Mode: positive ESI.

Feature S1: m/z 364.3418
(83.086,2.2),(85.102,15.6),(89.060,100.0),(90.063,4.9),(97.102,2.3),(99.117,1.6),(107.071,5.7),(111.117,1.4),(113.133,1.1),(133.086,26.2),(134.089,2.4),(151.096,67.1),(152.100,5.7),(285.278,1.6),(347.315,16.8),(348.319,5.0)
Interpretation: Tentatively 2-[2-(2-tetradecoxyethoxy)ethoxy]ethanol, CCCCCCCCCCCCCCOCCOCCOCCO or a related isomer (C20H42O4, [M+NH4]+). Class: Organooxygen compounds. Confidence 0.61. RT = 5.8 min.
Fragment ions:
- m/z 85.102 C6H13+
- m/z 107.071 C4H11O3+
- m/z 151.096 C6H15O4+
- m/z 347.315 C20H43O4+
Possible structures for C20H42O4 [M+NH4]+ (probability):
- 0.61 2-[2-(2-tetradecoxyethoxy)ethoxy]ethanol, CCCCCCCCCCCCCCOCCOCCOCCO
- 0.39 other

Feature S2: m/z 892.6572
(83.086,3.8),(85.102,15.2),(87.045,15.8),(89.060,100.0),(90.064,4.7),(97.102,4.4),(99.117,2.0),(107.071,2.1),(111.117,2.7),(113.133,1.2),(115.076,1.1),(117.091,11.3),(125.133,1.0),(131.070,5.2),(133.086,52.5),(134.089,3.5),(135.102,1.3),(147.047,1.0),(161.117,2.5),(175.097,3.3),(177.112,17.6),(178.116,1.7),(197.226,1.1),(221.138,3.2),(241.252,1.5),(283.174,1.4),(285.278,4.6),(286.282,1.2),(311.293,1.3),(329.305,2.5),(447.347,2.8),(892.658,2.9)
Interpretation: Tentatively CCCCCCCCCCCCCCOCCOCCOCCOCCOCCOCCOCCOCCOCCOCCOCCOCCOCCOCCOCCO or a related isomer (C44H90O16, [M+NH4]+). Confidence 0.52. RT = 5.7 min.
Fragment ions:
- m/z 85.102 C6H13+
- m/z 87.045 C4H7O2+
- m/z 89.060 C4H9O2+
- m/z 97.102 C7H13+
- m/z 117.091 C6H13O2+
- m/z 131.070 C6H11O3+
- m/z 133.086 C6H13O3+
- m/z 177.112 C8H17O4+
- m/z 285.278 C18H37O2+
- m/z 892.658 precursor
Possible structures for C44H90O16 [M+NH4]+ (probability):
- 0.33 CCCCCCCCCCCCCCOCCOCCOCCOCCOCCOCCOCCOCCOCCOCCOCCOCCOCCOCCOCCO
- 0.67 other

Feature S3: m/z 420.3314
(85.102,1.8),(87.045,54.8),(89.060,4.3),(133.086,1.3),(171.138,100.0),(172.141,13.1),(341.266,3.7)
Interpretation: [M+NH4]+ of C22H42O6, probably Triethylene glycol bis(2-ethylhexanoate), CCCCC(CC)C(=O)OCCOCCOCCOC(=O)C(CC)CCCC. This scan alone may not settle the call. Confidence 0.75. RT = 5.7 min.
Fragment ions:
- m/z 87.045 C4H7O2+
- m/z 171.138 C10H19O2+
Possible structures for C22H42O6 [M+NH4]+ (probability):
- 0.75 Triethylene glycol bis(2-ethylhexanoate), CCCCC(CC)C(=O)OCCOCCOCCOC(=O)C(CC)CCCC
- 0.25 other

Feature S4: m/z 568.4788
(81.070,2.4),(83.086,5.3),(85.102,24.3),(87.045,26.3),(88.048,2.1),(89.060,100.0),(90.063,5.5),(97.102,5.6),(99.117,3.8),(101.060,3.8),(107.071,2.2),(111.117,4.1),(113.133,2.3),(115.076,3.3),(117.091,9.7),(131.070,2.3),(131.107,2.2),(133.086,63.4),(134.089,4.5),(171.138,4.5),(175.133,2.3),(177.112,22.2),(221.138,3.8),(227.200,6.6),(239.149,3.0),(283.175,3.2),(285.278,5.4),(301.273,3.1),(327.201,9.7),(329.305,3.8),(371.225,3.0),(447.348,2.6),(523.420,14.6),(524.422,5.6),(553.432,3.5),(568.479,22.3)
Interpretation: Tentatively CCCCCCCCCCCCCCCCOCCOCCOCCOCCOCCOCCOCCO or a related isomer (C30H62O8, [M+NH4]+). Class: Organooxygen compounds. Confidence 0.66. RT = 5.8 min.
Fragment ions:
- m/z 83.086 C6H11+
- m/z 85.102 C6H13+
- m/z 87.045 C4H7O2+
- m/z 97.102 C7H13+
- m/z 111.117 C8H15+
- m/z 117.091 C6H13O2+
- m/z 171.138 C10H19O2+
- m/z 227.200 C14H27O2+
- m/z 285.278 C18H37O2+
- m/z 327.201 C14H31O8+
- m/z 523.420 C28H59O8+
- m/z 568.479 precursor
Possible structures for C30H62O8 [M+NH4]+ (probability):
- 0.66 CCCCCCCCCCCCCCCCOCCOCCOCCOCCOCCOCCOCCO
- 0.34 other

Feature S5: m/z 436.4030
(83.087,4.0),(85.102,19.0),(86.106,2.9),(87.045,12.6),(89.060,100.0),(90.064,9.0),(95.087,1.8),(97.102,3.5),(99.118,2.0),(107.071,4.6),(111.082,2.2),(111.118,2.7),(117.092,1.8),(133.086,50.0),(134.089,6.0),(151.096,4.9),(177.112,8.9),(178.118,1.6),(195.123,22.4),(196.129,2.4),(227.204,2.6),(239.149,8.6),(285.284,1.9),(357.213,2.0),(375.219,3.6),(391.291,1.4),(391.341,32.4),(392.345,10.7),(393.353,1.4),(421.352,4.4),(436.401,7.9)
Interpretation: Small ions: 133.086 C6H13O3+, 89.060 C4H9O2+, 87.045 C4H7O2+, 85.102 C6H13+. Commonly read as 133.086 (polyethylene glycol unit), 89.060 (polyethylene glycol unit), though other structures fit. RT = 5.8 min

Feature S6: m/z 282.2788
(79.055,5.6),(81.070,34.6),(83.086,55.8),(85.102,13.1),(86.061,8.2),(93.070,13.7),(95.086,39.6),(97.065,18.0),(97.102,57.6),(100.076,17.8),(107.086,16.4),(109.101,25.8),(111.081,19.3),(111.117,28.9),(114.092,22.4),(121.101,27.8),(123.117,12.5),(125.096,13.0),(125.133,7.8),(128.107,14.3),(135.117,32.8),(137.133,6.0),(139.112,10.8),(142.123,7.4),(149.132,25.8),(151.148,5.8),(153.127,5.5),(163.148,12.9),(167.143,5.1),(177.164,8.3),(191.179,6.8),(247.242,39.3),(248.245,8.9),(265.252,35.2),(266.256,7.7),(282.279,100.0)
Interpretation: Tentatively the lipid FA 18:1 amide (C18H35NO, [M+H]+). Confidence 0.64. RT = 5.7 min.
Fragment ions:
- m/z 79.055 C6H7+
- m/z 81.070 C6H9+
- m/z 83.086 C6H11+
- m/z 85.102 C6H13+
- m/z 86.061 C4H8NO+
- m/z 93.070 C7H9+
- m/z 95.086 C7H11+
- m/z 97.065 C6H9O+
- m/z 97.102 C7H13+
- m/z 100.076 C5H10NO+
- m/z 107.086 C8H11+
- m/z 109.101 C8H13+
- m/z 111.081 C7H11O+
- m/z 111.117 C8H15+
- m/z 114.092 C6H12NO+
- m/z 121.101 C9H13+
- m/z 123.117 C9H15+
- m/z 125.096 C8H13O+
- m/z 125.133 C9H17+
- m/z 128.107 C7H14NO+
- m/z 135.117 C10H15+
- m/z 137.133 C10H17+
- m/z 139.112 C9H15O+
- m/z 142.123 C8H16NO+
- m/z 149.132 C11H17+
- m/z 151.148 C11H19+
- m/z 153.127 C10H17O+
- m/z 167.143 C11H19O+
- m/z 247.242 C18H31+
- m/z 265.252 C18H33O+
- m/z 282.279 precursor

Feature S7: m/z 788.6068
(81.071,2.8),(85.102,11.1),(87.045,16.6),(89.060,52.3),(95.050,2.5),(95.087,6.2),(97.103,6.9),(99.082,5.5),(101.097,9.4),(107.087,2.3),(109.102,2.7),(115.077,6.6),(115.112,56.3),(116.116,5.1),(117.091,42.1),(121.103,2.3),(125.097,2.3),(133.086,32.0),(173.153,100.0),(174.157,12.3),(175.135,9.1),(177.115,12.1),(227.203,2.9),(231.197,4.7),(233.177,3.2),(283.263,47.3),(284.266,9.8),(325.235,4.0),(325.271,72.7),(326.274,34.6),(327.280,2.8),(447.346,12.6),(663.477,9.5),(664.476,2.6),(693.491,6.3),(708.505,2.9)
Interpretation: Best ion formula, uncertain: C40H86NO13+. Confidence 0.74. RT = 5.8 min.
Fragment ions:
- m/z 85.102 C6H13+
- m/z 87.045 C4H7O2+
- m/z 89.060 C4H9O2+
- m/z 115.112 C7H15O+
- m/z 117.091 C6H13O2+
- m/z 133.086 C6H13O3+
- m/z 173.153 C10H21O2+
- m/z 177.115 C11H15NO+•
- m/z 283.263 C18H35O2+

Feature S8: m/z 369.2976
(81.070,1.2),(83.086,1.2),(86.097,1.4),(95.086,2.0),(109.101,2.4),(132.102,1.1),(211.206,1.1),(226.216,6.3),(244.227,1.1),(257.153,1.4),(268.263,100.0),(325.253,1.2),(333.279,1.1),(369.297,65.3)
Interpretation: Ion formula C20H42NaO4+; adduct and structure open. This ion alone may not settle the call. RT = 5.8 min

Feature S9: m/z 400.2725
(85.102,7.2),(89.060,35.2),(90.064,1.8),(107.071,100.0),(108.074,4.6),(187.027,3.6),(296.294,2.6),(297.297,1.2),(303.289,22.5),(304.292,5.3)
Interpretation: Tentatively 2-(2-tetradecoxyethoxy)ethyl hydrogen sulfate, CCCCCCCCCCCCCCOCCOCCOS(=O)(=O)O or a related isomer (C18H38O6S, [M+NH4]+). Confidence 0.61. RT = 5.8 min.
Fragment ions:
- m/z 85.102 C6H13+
- m/z 89.060 C4H9O2+
- m/z 107.071 C4H11O3+
- m/z 303.289 C18H39O3+
Possible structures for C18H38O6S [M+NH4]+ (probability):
- 0.61 2-(2-tetradecoxyethoxy)ethyl hydrogen sulfate, CCCCCCCCCCCCCCOCCOCCOS(=O)(=O)O
- 0.39 other

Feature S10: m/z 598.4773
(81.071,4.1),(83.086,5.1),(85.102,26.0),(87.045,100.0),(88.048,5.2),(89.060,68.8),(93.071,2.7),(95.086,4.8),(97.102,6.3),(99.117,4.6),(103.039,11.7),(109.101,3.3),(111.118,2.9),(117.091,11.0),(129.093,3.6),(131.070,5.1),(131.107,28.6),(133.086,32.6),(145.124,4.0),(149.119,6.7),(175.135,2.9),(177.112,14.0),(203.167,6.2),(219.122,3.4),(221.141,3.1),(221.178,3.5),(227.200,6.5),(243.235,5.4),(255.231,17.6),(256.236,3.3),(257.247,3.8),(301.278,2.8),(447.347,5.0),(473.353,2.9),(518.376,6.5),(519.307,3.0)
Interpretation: Small ions: 133.086 C6H13O3+, 131.107 C7H15O2+, 131.070 C6H11O3+, 117.091 C6H13O2+, 103.039 C4H7O3+, 97.102 C7H13+, 89.060 C4H9O2+, 87.045 C4H7O2+, 85.102 C6H13+, 83.086 C6H11+. Commonly read as 133.086 (polyethylene glycol unit), 89.060 (polyethylene glycol unit), though other structures fit. RT = 5.7 min

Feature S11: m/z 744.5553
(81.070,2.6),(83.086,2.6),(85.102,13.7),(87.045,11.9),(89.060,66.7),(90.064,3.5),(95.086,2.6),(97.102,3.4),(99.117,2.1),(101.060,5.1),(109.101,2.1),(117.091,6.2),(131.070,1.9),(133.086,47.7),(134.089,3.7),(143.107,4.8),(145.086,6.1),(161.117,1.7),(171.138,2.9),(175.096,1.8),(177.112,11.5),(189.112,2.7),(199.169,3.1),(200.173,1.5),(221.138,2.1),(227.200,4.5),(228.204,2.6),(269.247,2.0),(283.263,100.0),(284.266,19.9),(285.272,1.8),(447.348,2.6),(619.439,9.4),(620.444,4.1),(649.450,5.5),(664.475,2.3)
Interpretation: Best ion formula, uncertain: C38H79O13+. The selected precursor is its M+1 isotope peak. Confidence 0.67. RT = 5.7 min

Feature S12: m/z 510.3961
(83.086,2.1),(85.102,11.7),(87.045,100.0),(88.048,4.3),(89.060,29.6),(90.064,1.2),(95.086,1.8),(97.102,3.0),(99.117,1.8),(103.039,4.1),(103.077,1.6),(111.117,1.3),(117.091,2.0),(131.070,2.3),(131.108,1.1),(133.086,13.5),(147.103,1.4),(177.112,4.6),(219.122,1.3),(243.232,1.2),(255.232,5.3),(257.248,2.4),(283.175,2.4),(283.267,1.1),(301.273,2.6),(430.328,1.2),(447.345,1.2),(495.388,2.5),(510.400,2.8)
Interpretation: Small ions: 133.086 C6H13O3+, 89.060 C4H9O2+, 87.045 C4H7O2+, 85.102 C6H13+. Commonly read as 89.060 (polyethylene glycol unit), though other structures fit. RT = 5.7 min

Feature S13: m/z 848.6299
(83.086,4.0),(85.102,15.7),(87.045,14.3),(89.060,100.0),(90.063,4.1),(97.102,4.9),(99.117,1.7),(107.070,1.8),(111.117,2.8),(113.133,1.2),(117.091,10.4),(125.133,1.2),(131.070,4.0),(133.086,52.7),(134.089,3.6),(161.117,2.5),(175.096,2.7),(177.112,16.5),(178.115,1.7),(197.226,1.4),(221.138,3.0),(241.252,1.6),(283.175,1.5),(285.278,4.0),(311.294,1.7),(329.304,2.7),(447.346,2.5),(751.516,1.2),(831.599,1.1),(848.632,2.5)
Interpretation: C42H90NO15+; most likely C42H86O15 as [M+NH4]+. No structure assigned. Confidence 0.78. RT = 5.7 min.
Fragment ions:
- m/z 85.102 C6H13+
- m/z 87.045 C4H7O2+
- m/z 89.060 C4H9O2+
- m/z 97.102 C7H13+
- m/z 117.091 C6H13O2+
- m/z 133.086 C6H13O3+
- m/z 177.112 C8H17O4+
- m/z 285.278 C18H37O2+
- m/z 848.632 precursor
Possible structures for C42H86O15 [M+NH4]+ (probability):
- 0.47 CCCCCCCCCCCCCCOCCOCCOCCOCCOCCOCCOCCOCCOCCOCCOCCOCCOCCOCCO
- 0.53 other

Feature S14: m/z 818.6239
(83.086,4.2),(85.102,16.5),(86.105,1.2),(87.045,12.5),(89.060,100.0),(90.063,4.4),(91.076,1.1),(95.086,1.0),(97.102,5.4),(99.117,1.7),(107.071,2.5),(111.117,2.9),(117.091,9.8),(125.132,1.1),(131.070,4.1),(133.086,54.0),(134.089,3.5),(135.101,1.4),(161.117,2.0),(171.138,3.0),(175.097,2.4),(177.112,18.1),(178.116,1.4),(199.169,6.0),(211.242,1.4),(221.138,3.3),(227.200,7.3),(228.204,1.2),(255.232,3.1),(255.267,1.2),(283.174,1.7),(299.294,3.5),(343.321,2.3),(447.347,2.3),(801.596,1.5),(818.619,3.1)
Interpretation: C41H88NO14+; most likely C41H84O14 as [M+NH4]+. No structure assigned. Confidence 0.83. RT = 5.8 min.
Fragment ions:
- m/z 83.086 C6H11+
- m/z 85.102 C6H13+
- m/z 87.045 C4H7O2+
- m/z 89.060 C4H9O2+
- m/z 97.102 C7H13+
- m/z 117.091 C6H13O2+
- m/z 131.070 C6H11O3+
- m/z 133.086 C6H13O3+
- m/z 177.112 C8H17O4+
- m/z 199.169 C12H23O2+
- m/z 227.200 C14H27O2+
- m/z 818.619 precursor
Possible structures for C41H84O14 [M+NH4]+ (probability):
- 0.50 CCCCCCCCCCCCCCCOCCOCCOCCOCCOCCOCCOCCOCCOCCOCCOCCOCCOCCO
- 0.50 other

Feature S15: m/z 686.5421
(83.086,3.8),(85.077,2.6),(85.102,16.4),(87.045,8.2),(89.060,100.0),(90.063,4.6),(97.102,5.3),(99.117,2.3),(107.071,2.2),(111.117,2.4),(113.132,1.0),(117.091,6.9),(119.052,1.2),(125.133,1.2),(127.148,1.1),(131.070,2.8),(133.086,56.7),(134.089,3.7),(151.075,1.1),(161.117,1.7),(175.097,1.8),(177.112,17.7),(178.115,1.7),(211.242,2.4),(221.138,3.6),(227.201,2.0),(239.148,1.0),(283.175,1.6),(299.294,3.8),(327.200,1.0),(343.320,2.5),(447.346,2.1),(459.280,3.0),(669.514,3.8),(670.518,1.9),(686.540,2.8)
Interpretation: Tentatively CCCCCCCCCCCCCCCOCCOCCOCCOCCOCCOCCOCCOCCOCCOCCO or a related isomer (C35H72O11, [M+NH4]+). Confidence 0.52. RT = 5.8 min.
Fragment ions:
- m/z 85.102 C6H13+
- m/z 87.045 C4H7O2+
- m/z 89.060 C4H9O2+
- m/z 97.102 C7H13+
- m/z 117.091 C6H13O2+
- m/z 133.086 C6H13O3+
- m/z 177.112 C8H17O4+
- m/z 686.540 precursor
Possible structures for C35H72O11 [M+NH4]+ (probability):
- 0.40 CCCCCCCCCCCCCCCOCCOCCOCCOCCOCCOCCOCCOCCOCCOCCO
- 0.60 other

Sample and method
Listed for the study as a whole: Homo sapiens, environmental samples
Mass spectrometer: Orbitrap (Q-Exactive)
Study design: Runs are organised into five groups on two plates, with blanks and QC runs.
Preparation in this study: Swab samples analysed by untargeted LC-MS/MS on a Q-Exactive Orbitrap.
Run details: material: swab
MassIVE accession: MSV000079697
